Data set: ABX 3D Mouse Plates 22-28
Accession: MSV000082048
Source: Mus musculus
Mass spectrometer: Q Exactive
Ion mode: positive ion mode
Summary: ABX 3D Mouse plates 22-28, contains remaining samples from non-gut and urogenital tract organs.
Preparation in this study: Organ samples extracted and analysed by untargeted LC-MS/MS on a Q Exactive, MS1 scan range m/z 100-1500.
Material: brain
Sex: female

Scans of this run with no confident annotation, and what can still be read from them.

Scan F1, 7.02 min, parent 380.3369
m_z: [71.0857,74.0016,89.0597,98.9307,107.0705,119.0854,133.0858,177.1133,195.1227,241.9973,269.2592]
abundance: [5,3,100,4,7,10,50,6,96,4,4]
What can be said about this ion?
[M+NH4]+ of C20H42O5; a weak lead is 3,6,9,12-Tetraoxatetracosan-1-ol, CCCCCCCCCCCCOCCOCCOCCOCCO or something close to it. Class: Organooxygen compounds. Estimated probability 0.68.
Annotated peaks: 195.1227 = C8H19O5+; 119.0854 = C9H11+; 107.0705 = C4H11O3+; 71.0857 = C5H11+
Possible structures for C20H42O5 [M+NH4]+ (probability): 68% 3,6,9,12-Tetraoxatetracosan-1-ol, CCCCCCCCCCCCOCCOCCOCCOCCO; 9% 2-[2-[2-(2-dodecan-2-yloxyethoxy)ethoxy]ethoxy]ethanol, CCCCCCCCCCC(C)OCCOCCOCCOCCO; 6% 2-[2-[2-(2-dodecan-3-yloxyethoxy)ethoxy]ethoxy]ethanol, CCCCCCCCCC(CC)OCCOCCOCCOCCO; 17% not listed

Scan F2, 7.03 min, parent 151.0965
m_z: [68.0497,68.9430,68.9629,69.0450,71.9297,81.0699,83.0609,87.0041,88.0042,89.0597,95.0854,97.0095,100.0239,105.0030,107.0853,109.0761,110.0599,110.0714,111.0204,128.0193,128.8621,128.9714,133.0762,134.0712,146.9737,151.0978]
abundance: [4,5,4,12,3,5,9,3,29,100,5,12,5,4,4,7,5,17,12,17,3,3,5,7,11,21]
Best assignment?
Likely Triethylene glycol, OCCOCCOCCO (C6H14O4, [M+H]+).

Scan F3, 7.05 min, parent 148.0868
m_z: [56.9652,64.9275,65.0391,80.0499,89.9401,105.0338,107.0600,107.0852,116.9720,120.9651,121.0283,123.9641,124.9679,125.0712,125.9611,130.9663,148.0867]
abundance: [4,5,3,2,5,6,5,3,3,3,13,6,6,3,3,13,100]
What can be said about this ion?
Ion formula C8H10N3+; adduct and structure open. A better scan would help confirm this.

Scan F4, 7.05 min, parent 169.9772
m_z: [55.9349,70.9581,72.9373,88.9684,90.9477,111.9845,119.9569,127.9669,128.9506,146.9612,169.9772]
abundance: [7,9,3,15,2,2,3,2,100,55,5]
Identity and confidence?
Reads as inorganic or metal-containing ion. Estimated probability 0.80.

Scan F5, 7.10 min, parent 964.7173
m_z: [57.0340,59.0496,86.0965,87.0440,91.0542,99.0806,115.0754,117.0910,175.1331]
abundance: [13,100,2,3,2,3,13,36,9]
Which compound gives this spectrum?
Likely CC(O)COC(C)COC(C)COC(C)COC(C)COC(C)COC(C)COC(C)COC(C)COC(C)COC(C)COC(C)COC(C)COC(C)COC(C)COC(C)CO (C48H98O17, [M+NH4]+). Class: Organooxygen compounds. Estimated probability 0.74.
Annotated peaks: 175.1331 = C9H19O3+; 117.0910 = C6H13O2+; 115.0754 = C6H11O2+; 59.0496 = C3H7O+; 57.0340 = C3H5O+
Possible structures for C48H98O17 [M+NH4]+ (probability): 74% CC(O)COC(C)COC(C)COC(C)COC(C)COC(C)COC(C)COC(C)COC(C)COC(C)COC(C)COC(C)COC(C)COC(C)COC(C)COC(C)CO; 26% not listed

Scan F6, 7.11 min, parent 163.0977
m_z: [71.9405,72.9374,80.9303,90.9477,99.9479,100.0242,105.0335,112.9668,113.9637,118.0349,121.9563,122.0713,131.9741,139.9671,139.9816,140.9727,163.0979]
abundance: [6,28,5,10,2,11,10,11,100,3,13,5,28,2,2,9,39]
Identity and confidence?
Tentative composition C8H11N4+. This spectrum alone may not be enough to confirm it. Some main peaks are unassigned, so the spectrum may be mixed.

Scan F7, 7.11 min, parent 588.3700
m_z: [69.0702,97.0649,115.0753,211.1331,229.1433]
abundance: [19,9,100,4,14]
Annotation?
Fragments with one fitting formula: 115.0753 C6H11O2+, 97.0649 C6H9O+, 69.0702 C5H9+. Tentative formulas, best first: C37H50NO5+, score 0.12. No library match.

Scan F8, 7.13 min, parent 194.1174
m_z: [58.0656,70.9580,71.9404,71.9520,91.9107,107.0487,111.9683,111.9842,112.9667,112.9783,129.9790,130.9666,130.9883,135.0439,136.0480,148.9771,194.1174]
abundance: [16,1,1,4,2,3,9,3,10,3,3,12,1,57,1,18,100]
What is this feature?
Tentatively (4-carboxyphenyl)methyl-trimethylazanium, C[N+](C)(C)Cc1ccc(C(=O)O)cc1 (C11H16NO2, [M]+). Estimated probability 0.53.
Annotated peaks: 194.1174 = C11H16NO2+ (precursor); 135.0439 = C8H7O2+ (loss of C3H9N); 107.0487 = C7H7O+ (loss of C4H9NO); 58.0656 = C3H8N+
Possible structures for C11H16NO2 [M]+ (probability): 53% (4-carboxyphenyl)methyl-trimethylazanium, C[N+](C)(C)Cc1ccc(C(=O)O)cc1; 47% not listed

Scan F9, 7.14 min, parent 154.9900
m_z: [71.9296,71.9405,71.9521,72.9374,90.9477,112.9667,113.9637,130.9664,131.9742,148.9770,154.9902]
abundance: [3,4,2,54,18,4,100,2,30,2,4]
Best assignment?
Reads as inorganic or metal-containing ion. Estimated probability 0.80.

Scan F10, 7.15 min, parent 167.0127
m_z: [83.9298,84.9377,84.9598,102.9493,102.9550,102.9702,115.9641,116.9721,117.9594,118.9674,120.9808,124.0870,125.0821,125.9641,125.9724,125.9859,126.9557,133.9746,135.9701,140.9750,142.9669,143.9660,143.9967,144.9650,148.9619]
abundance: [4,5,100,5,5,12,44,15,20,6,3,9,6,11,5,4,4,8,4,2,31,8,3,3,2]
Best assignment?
Reads as inorganic or metal-containing ion. Estimated probability 0.80.

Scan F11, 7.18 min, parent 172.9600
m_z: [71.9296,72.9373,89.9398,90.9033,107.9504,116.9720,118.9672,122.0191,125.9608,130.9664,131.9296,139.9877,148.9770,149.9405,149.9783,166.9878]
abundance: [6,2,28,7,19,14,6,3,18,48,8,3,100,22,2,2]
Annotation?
Reads as inorganic or metal-containing ion. Estimated probability 0.80.

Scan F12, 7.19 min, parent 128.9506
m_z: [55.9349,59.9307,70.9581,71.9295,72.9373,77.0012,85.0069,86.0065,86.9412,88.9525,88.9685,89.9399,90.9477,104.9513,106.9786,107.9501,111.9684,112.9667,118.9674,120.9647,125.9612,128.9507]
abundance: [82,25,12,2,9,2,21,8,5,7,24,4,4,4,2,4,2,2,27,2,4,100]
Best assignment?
Reads as inorganic or metal-containing ion. Estimated probability 0.80.

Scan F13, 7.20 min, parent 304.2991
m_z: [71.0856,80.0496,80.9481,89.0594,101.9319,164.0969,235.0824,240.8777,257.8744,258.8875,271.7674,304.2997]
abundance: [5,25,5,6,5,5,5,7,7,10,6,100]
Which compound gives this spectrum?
[M]+ of C21H38N; a weak lead is Cetylpyridinium, CCCCCCCCCCCCCCCC[n+]1ccccc1 or something close to it.

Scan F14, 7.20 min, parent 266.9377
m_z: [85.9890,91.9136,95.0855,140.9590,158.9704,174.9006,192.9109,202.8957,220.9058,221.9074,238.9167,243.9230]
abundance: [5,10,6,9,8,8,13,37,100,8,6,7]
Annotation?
Reads as inorganic or metal-containing ion. Estimated probability 0.80.

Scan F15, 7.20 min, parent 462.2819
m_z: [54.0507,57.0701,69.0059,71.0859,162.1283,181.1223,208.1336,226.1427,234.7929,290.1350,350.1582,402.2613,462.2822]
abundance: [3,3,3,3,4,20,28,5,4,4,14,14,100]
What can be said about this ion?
Tentative composition C24H41NNaO6+. Estimated probability 0.62.
Annotated peaks: 462.2822 = C24H41NNaO6+ (precursor); 402.2613 = C22H37NNaO4+ (loss of C2H4O2); 350.1582 = C16H25NNaO6+; 226.1427 = C12H20NO3+; 208.1336 = C12H18NO2+; 181.1223 = C11H17O2+; 162.1283 = C11H16N+; 71.0859 = C5H11+; 57.0701 = C4H9+

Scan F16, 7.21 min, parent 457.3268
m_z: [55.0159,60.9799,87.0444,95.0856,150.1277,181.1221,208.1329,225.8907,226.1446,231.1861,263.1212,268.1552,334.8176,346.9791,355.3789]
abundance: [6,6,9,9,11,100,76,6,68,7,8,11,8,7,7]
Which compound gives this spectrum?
Tentative composition C24H45N2O6+. Estimated probability 0.62.
Annotated peaks: 268.1552 = C14H22NO4+; 231.1861 = C15H23N2+; 226.1446 = C12H20NO3+; 208.1329 = C12H18NO2+; 181.1221 = C11H17O2+; 150.1277 = C10H16N+; 95.0856 = C7H11+; 87.0444 = C4H7O2+

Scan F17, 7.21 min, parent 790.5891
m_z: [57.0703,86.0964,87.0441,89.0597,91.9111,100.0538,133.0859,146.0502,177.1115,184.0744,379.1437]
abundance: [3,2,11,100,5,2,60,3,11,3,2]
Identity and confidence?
Tentative composition C39H84NO14+. Estimated probability 0.58.
Annotated peaks: 177.1115 = C8H17O4+; 133.0859 = C6H13O3+; 89.0597 = C4H9O2+; 87.0441 = C4H7O2+
Possible structures for C39H80O14 [M+NH4]+ (probability): 47% CCCCCCCCCCCCCOCCOCCOCCOCCOCCOCCOCCOCCOCCOCCOCCOCCOCCO; 53% not listed

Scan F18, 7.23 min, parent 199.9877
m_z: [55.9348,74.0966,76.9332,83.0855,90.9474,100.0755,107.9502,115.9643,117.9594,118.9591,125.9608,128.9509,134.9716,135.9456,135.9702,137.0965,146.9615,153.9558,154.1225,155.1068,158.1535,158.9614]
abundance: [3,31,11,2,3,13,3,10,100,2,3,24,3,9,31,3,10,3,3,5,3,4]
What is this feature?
Reads as inorganic or metal-containing ion. Estimated probability 0.80.

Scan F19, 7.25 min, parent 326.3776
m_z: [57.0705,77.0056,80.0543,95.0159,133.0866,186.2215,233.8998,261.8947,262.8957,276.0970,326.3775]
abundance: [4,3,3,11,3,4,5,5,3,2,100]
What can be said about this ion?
Tentative composition C22H48N+.
